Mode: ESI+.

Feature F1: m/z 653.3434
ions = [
    (117.011,0.59),
    (147.022,0.11,"C5H8O3P+"),
    (159.022,0.05,"C6H8O3P+"),
    (165.033,0.07,"C5H10O4P+"),
    (189.033,0.19,"C7H10O4P+"),
    (211.054,0.13,"C10H12O3P+"),
    (215.085,0.04),
    (241.065,0.21,"C11H14O4P+"),
    (245.096,0.49,"C11H18O4P+"),
    (259.016,0.09,"C6H13O7P2+"),
    (267.117,0.05,"C14H20O3P+"),
    (297.128,0.10,"C15H22O4P+"),
    (301.160,0.04),
    (323.180,0.25,"C18H28O3P+"),
    (335.049,0.05),
    (353.191,0.71,"C19H30O4P+"),
    (361.101,0.14,"C15H23O6P2+"),
    (369.186,0.06,"C19H30O5P+"),
    (383.202,0.37,"C20H32O5P+"),
    (391.111,0.53,"C16H25O7P2+"),
    (401.213,0.17),
    (417.163,0.24,"C19H31O6P2+"),
    (447.174,1.00,"C20H33O7P2+"),
    (653.344,0.50,"precursor")
]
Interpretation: Best ion formula, uncertain: C34H55O8P2+. Confidence 0.57. Observed at 51.2 min.

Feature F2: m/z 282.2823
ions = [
    (95.087,0.12,"C7H11+ (loss of C11H25NO)"),
    (97.066,0.06,"C6H9O+ (loss of C12H27N)"),
    (97.102,0.23,"C7H13+ (loss of C11H23NO)"),
    (100.077,0.10,"C5H10NO+ (loss of C13H26)"),
    (107.087,0.05,"C8H11+ (loss of C10H25NO)"),
    (109.102,0.11,"C8H13+ (loss of C10H23NO)"),
    (111.082,0.07,"C7H11O+ (loss of C11H25N)"),
    (111.118,0.14,"C8H15+ (loss of C10H21NO)"),
    (114.093,0.17,"C6H12NO+ (loss of C12H24)"),
    (121.103,0.10,"C9H13+ (loss of C9H23NO)"),
    (123.118,0.07,"C9H15+ (loss of C9H21NO)"),
    (125.097,0.07,"C8H13O+ (loss of C10H23N)"),
    (125.134,0.05,"C9H17+ (loss of C9H19NO)"),
    (128.108,0.13,"C7H14NO+ (loss of C11H22)"),
    (135.118,0.13,"C10H15+ (loss of C8H21NO)"),
    (137.134,0.04,"C10H17+ (loss of C8H19NO)"),
    (139.113,0.07,"C9H15O+ (loss of C9H21N)"),
    (142.124,0.09,"C8H16NO+ (loss of C10H20)"),
    (149.134,0.13,"C11H17+ (loss of C7H19NO)"),
    (151.150,0.03,"C11H19+ (loss of C7H17NO)"),
    (153.129,0.05,"C10H17O+ (loss of C8H19N)"),
    (156.140,0.06,"C9H18NO+ (loss of C9H18)"),
    (163.150,0.09),
    (165.165,0.03,"C12H21+ (loss of C6H15NO)"),
    (167.145,0.03,"C11H19O+ (loss of C7H17N)"),
    (170.156,0.06,"C10H20NO+ (loss of C8H16)"),
    (177.166,0.06),
    (181.161,0.03,"C12H21O+ (loss of C6H15N)"),
    (184.172,0.05,"C11H22NO+ (loss of C7H14)"),
    (191.182,0.05),
    (198.187,0.04,"C12H24NO+ (loss of C6H12)"),
    (212.203,0.04,"C13H26NO+ (loss of C5H10)"),
    (226.219,0.03,"C14H28NO+ (loss of C4H8)"),
    (247.245,0.36,"C18H31+ (loss of H2O + NH3)"),
    (265.256,0.33,"C18H33O+ (loss of NH3)"),
    (282.282,1.00,"precursor")
]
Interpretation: A weak lead: FA 18:1 amide, C18H35NO, [M+H]+. Confidence 0.53. Observed at 51.3 min.

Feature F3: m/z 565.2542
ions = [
    (147.118,0.07,"C11H15+"),
    (159.082,0.18,"C11H11O+"),
    (175.017,0.08,"C6H8O4P+"),
    (193.043,0.05),
    (197.135,0.04,"C15H17+"),
    (213.166,0.07,"C16H21+"),
    (215.145,0.36,"C15H19O+"),
    (223.054,1.00,"C11H12O3P+"),
    (241.065,0.12,"C11H14O4P+"),
    (243.177,0.04,"C17H23O+"),
    (271.208,0.30,"C19H27O+"),
    (279.117,0.56,"C15H20O3P+"),
    (282.281,0.10),
    (297.128,0.12,"C15H22O4P+"),
    (310.314,0.09),
    (321.032,0.06,"C11H15O7P2+"),
    (335.181,0.08),
    (377.095,0.22,"C15H23O7P2+ (loss of C14H20)"),
    (397.064,0.11,"C17H19O7P2+ (loss of C12H24)"),
    (453.128,0.40,"C21H27O7P2+ (loss of C8H16)"),
    (509.190,0.40,"C25H35O7P2+ (loss of C4H8)"),
    (565.255,0.21,"precursor")
]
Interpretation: Best ion formula, uncertain: C29H43O7P2+. Confidence 0.58. Observed at 51.3 min.

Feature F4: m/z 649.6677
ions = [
    (97.090,0.04),
    (121.103,0.05,"C9H13+"),
    (128.040,0.04),
    (184.074,0.07),
    (220.180,0.03),
    (298.233,0.03),
    (303.312,0.06),
    (304.287,0.04),
    (312.329,1.00,"C20H42NO+"),
    (321.318,0.13,"C22H41O+"),
    (338.344,0.28,"C22H44NO+"),
    (361.813,0.03),
    (584.673,0.04),
    (619.841,0.03)
]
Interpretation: Best ion formula, uncertain: C42H85N2O2+. Confidence 0.62. Observed at 51.4 min.

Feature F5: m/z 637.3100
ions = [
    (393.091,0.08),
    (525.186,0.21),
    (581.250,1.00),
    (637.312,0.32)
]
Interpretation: Mass differences fit C4H8 to 581.250. Candidate ion formulas, none certain: C29H49O15+ 0.45. Observed at 51.4 min.

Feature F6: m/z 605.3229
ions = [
    (121.102,0.01),
    (159.082,0.03,"C11H11O+"),
    (193.043,0.02),
    (213.166,0.04,"C16H21+"),
    (215.085,0.01),
    (215.145,0.08,"C15H19O+"),
    (219.177,0.01),
    (223.054,0.06,"C11H12O3P+"),
    (225.070,0.08,"C11H14O3P+"),
    (241.065,0.03),
    (243.177,0.03,"C17H23O+"),
    (269.133,0.06,"C14H22O3P+"),
    (271.209,0.19,"C19H27O+"),
    (279.117,0.34,"C15H20O3P+"),
    (281.133,0.02,"C15H22O3P+"),
    (297.128,0.04),
    (335.181,0.19),
    (337.196,0.04,"C19H30O3P+"),
    (343.090,0.02,"C15H21O5P2+"),
    (353.191,0.01),
    (361.100,0.02,"C15H23O6P2+"),
    (399.153,0.14,"C19H29O5P2+"),
    (417.162,0.01,"C19H31O6P2+ (loss of C14H20)"),
    (493.195,0.02,"C25H35O6P2+ (loss of C8H16)"),
    (549.261,0.02,"C29H43O6P2+ (loss of C4H8)"),
    (605.322,1.00,"precursor")
]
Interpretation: Tentatively Bis (2,4-di-tert-butylphenyl) pentaerythritol diphosphite, CC(C)(C)c1ccc(OP2OCC3(CO2)COP(Oc2ccc(C(C)(C)C)cc2C(C)(C)C)OC3)c(C(C)(C)C)c1 (C33H50O6P2, [M+H]+). Class: Benzene and substituted derivatives. This scan alone may not settle the call. Confidence 0.65. Observed at 51.5 min.
Chance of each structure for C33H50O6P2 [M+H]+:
Bis (2,4-di-tert-butylphenyl) pentaerythritol diphosphite, CC(C)(C)c1ccc(OP2OCC3(CO2)COP(Oc2ccc(C(C)(C)C)cc2C(C)(C)C)OC3)c(C(C)(C)C)c1, p=0.65
other, p=0.35

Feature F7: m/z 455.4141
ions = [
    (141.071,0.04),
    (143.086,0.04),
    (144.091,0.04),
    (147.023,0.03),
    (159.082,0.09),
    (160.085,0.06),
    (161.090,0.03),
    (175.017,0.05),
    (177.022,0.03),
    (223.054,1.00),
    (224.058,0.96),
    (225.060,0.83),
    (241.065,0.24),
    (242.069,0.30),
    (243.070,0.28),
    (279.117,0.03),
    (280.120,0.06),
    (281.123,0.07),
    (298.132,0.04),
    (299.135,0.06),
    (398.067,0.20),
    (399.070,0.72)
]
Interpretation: Best ion formula, uncertain: C28H55O4+. Another ion of the same compound would help confirm this. Much of the strong signal is not assigned to this ion. Observed at 51.8 min.

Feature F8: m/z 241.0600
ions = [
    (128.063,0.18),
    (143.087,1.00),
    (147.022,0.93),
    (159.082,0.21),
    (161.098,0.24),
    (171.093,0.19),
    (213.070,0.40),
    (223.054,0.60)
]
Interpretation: Unassigned. Observed at 52.0 min.

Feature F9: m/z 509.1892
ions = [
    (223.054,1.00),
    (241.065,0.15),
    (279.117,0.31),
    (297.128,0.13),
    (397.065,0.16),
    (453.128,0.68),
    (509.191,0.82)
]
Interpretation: Likely metal adduct ion. Confidence 0.66. Observed at 52.1 min.

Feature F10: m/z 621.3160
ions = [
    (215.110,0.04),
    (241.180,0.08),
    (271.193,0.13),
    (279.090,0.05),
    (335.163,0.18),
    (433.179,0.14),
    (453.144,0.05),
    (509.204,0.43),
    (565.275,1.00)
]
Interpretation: The ion is C33H51O7P2+. This scan alone may not settle the call. Much of the strong signal is not assigned to this ion. Observed at 52.3 min.

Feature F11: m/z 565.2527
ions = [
    (159.082,0.08,"C11H11O+"),
    (213.165,0.05,"C16H21+"),
    (215.145,0.25,"C15H19O+"),
    (223.054,0.51,"C11H12O3P+"),
    (231.082,0.03),
    (241.065,0.06,"C11H14O4P+"),
    (243.176,0.04,"C17H23O+"),
    (271.209,0.29,"C19H27O+"),
    (279.117,0.53,"C15H20O3P+"),
    (297.128,0.07,"C15H22O4P+"),
    (335.180,0.15),
    (377.096,0.13,"C15H23O7P2+ (loss of C14H20)"),
    (397.062,0.09,"C17H19O7P2+ (loss of C12H24)"),
    (453.127,0.41,"C21H27O7P2+ (loss of C8H16)"),
    (509.190,1.00,"C25H35O7P2+ (loss of C4H8)"),
    (565.254,0.48,"precursor")
]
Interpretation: Best ion formula, uncertain: C29H43O7P2+. Confidence 0.58. Observed at 52.3 min.

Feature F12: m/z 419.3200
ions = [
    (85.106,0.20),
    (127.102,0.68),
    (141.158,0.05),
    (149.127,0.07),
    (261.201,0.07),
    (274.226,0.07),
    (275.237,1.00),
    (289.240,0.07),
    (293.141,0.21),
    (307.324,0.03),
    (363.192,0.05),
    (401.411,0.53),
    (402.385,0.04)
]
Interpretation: Best ion formula, uncertain: C26H43O4+. Much of the strong signal is not assigned to this ion. Observed at 52.4 min.

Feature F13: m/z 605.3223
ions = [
    (159.072,0.05),
    (215.118,0.09),
    (223.019,0.09),
    (241.105,0.11,"C19H13+"),
    (243.147,0.06),
    (271.217,0.42),
    (279.128,0.41),
    (297.120,0.15),
    (335.197,1.00),
    (343.146,0.04,"C13H29O6P2+"),
    (353.211,0.06),
    (399.218,0.04),
    (437.143,0.06),
    (493.238,0.25),
    (549.295,0.66,"C30H47O5P2+ (loss of C3H4O)")
]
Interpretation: Likely Bis (2,4-di-tert-butylphenyl) pentaerythritol diphosphite, CC(C)(C)c1ccc(OP2OCC3(CO2)COP(Oc2ccc(C(C)(C)C)cc2C(C)(C)C)OC3)c(C(C)(C)C)c1 (C33H50O6P2, [M+H]+). Class: Benzene and substituted derivatives. This scan alone may not settle the call. Confidence 0.73. Observed at 52.6 min.
Chance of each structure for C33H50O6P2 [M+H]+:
Bis (2,4-di-tert-butylphenyl) pentaerythritol diphosphite, CC(C)(C)c1ccc(OP2OCC3(CO2)COP(Oc2ccc(C(C)(C)C)cc2C(C)(C)C)OC3)c(C(C)(C)C)c1, p=0.73
other, p=0.27

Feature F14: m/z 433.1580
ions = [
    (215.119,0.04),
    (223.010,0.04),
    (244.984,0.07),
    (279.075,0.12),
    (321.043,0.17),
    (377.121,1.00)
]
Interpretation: Candidate ion formulas, none certain: C20H25N4O5S+ 0.22. Observed at 52.7 min.

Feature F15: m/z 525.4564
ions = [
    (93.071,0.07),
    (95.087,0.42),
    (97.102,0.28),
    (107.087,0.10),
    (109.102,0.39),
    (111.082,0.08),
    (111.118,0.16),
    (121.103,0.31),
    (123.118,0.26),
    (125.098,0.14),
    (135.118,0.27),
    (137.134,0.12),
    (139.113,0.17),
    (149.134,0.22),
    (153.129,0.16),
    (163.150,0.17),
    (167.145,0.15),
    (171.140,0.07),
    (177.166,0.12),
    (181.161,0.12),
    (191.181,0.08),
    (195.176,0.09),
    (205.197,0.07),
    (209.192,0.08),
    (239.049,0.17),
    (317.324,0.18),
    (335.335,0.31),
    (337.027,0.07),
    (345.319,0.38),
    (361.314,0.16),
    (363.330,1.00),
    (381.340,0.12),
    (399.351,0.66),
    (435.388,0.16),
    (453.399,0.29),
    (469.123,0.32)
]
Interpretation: Fragments with one fitting formula: 163.150 C12H19+, 149.134 C11H17+, 137.134 C10H17+, 135.118 C10H15+, 123.118 C9H15+, 121.103 C9H13+, 111.118 C8H15+, 109.102 C8H13+, 107.087 C8H11+, 97.102 C7H13+, 95.087 C7H11+, 93.071 C7H9+. Observed at 52.8 min.

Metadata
Sample origin: Mus musculus
Mass spectrometer: LTQ Orbitrap Velos
Preparation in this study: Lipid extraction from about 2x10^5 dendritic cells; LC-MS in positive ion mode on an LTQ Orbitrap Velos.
Time: 4 h
Method: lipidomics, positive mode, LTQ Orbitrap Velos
Treatment: mock inoculum
Material: dendritic cells
Dataset: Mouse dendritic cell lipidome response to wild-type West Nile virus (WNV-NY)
